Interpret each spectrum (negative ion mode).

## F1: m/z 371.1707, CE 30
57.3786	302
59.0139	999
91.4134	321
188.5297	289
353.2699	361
Tentative composition C18H27O8-. This scan alone may not settle the call. The spectrum may be mixed. Retention 9.2 min.

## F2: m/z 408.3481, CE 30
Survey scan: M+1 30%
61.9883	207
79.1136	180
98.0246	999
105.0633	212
Tentative composition C25H46NO3-. This scan alone may not settle the call. Retention 9.2 min.
Assigned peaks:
98.0246: C4H4NO2-

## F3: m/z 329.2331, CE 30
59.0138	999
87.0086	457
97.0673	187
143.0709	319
Tentative composition C18H33O5-. The spectrum may be mixed. Retention 9.2 min.
Assigned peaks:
143.0709: C7H11O3-
87.0086: C3H3O3-
59.0138: C2H3O2-

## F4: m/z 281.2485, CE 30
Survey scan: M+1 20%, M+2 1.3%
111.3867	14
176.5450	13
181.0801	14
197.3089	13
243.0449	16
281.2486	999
Tentative composition C18H33O2-. This scan alone may not settle the call. Retention 9.2 min.

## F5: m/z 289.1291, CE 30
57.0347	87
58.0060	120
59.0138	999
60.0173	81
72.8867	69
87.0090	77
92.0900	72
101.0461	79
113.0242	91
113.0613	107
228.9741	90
Composition C13H21O7-; not identified further. This scan alone may not settle the call. The spectrum may be mixed. Retention 9.2 min.
Assigned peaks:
113.0613: C6H9O2-
113.0242: C5H5O3-
87.0090: C3H3O3-
59.0138: C2H3O2-
57.0347: C3H5O-

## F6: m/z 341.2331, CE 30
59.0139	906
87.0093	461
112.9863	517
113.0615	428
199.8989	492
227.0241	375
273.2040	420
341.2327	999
Tentative composition C19H33O5-. The spectrum may be mixed. Retention 9.2 min.

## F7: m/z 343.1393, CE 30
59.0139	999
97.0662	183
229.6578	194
Composition C16H23O8-; not identified further. The spectrum may be mixed. Retention 9.2 min.
Assigned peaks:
97.0662: C6H9O-
59.0139: C2H3O2-

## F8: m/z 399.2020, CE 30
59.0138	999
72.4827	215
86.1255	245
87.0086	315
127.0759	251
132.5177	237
Composition C20H31O8-; not identified further. The spectrum may be mixed. Retention 9.2 min.
Assigned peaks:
127.0759: C7H11O2-
87.0086: C3H3O3-
59.0138: C2H3O2-

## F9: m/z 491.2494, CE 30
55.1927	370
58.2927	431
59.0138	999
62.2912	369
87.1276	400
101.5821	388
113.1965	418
Tentative composition C23H39O11-. This scan alone may not settle the call. Much of the strong signal is not assigned to this ion. The spectrum may be mixed. Retention 9.2 min.

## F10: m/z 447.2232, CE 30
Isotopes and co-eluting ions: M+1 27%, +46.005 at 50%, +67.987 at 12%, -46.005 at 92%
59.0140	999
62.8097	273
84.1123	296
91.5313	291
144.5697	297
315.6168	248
Composition C21H35O10-; not identified further. This scan alone may not settle the call. Much of the strong signal is not assigned to this ion. Retention 9.2 min.

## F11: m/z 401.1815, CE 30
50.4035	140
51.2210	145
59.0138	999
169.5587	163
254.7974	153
Composition C19H29O9-; not identified further. This scan alone may not settle the call. The spectrum may be mixed. Retention 9.3 min.
Assigned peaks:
59.0138: C2H3O2-

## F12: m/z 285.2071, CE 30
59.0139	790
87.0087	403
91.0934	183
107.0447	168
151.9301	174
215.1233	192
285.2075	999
Tentative composition C16H29O4-. The spectrum may be mixed. Retention 9.3 min.
Assigned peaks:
285.2075: precursor
87.0087: C3H3O3-
59.0139: C2H3O2-

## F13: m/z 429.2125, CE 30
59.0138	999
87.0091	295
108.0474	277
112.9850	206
Tentative composition C21H33O9-. The spectrum may be mixed. Retention 9.3 min.
Assigned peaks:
87.0091: C3H3O3-
59.0138: C2H3O2-

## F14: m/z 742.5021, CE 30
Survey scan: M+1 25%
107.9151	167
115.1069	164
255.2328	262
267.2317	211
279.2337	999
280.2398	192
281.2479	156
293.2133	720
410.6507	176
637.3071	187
Tentative composition C40H73NO9P-. Retention 9.3 min.
Assigned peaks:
281.2479: C18H33O2-
279.2337: C18H31O2-
255.2328: C16H31O2-

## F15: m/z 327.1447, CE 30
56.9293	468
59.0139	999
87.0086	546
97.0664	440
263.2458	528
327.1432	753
Tentative composition C16H23O7-. The spectrum may be mixed. Retention 9.3 min.
Assigned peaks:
327.1432: precursor
97.0664: C6H9O-
87.0086: C3H3O3-
59.0139: C2H3O2-

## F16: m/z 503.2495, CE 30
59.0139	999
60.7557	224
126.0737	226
Tentative composition C24H39O11-. This ion alone may not settle the call. The spectrum may be mixed. Retention 9.3 min.
Assigned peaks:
59.0139: C2H3O2-

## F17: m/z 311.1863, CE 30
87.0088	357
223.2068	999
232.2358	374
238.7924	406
Tentative composition C17H27O5-. The spectrum may be mixed. Retention 9.3 min.
Assigned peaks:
223.2068: C15H27O-
87.0088: C3H3O3-

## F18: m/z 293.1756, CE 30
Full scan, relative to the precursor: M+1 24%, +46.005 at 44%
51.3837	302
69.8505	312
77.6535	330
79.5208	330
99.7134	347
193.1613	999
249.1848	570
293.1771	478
Composition C17H25O4-; not identified further. This scan alone may not settle the call. Retention 9.3 min.

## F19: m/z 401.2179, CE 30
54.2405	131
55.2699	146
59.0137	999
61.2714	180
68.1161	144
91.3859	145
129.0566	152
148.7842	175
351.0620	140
Composition C20H33O8-; not identified further. The spectrum may be mixed. Retention 9.3 min.
Assigned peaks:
129.0566: C6H9O3-
59.0137: C2H3O2-

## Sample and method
Sample origin: Caenorhabditis elegans
Mass spectrometer: Thermo Orbitrap ID-X Tribrid
Time: day 1 adult
Medium: NGM plates with OP50, 51 mM NaCl
Material: whole worms (day 1 adults)
Method: negative mode lipidomics, C18
Genotype: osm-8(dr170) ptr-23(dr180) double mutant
This injection: sample source: C.Elegans tissue
Data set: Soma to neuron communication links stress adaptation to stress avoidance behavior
